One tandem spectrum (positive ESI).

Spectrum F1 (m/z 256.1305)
57.0702 18 C4H9+
67.0544 18 C5H7+
69.0699 24 C5H9+
71.0491 24 C4H7O+
81.0698 42 C6H9+
83.0853 29 C6H11+
85.0647 22 C5H9O+
93.0697 19 C7H9+
95.0854 35 C7H11+
97.0647 20 C6H9O+
105.0698 57 C8H9+
107.0490 20 C7H7O+
107.0854 22 C8H11+
109.1011 26 C8H13+
111.0804 23 C7H11O+
112.0756 34 C6H10NO+
121.1010 17 C9H13+
122.0963 38 C8H12N+
127.1114 23 C8H15O+
133.1009 21 C10H13+
138.1354 18
140.0703 41 C7H10NO2+
145.1007 16 C11H13+
151.1115 39 C10H15O+
153.1272 18 C10H17O+
163.0725 139 C8H12NaO2+
173.1319 16 C13H17+
177.0886 17 C9H14NaO2+
191.1429 21 C13H19O+
195.0994 16
219.1373 29 C14H19O2+
223.0296 20
237.1473 17
237.1847 17
238.0529 249
256.1306 999 C14H19NNaO2+ precursor
Call: Likely formula C14H19NO2 ([M+Na]+, ion C14H19NNaO2+). Another ion of the same compound would help confirm this. Estimated probability 0.91. It comes off at 228 s.

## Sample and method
Source: Alternaria
MS platform: Q Exactive
Preparation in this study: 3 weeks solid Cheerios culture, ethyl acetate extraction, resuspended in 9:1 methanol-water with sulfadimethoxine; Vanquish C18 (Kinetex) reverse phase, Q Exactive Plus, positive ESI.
Time: 3 weeks
Method: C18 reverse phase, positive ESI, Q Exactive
Extract: ethyl acetate
Material: fungal culture extract
Dataset: Chemical and Genetic Fungal Diversity
Accession: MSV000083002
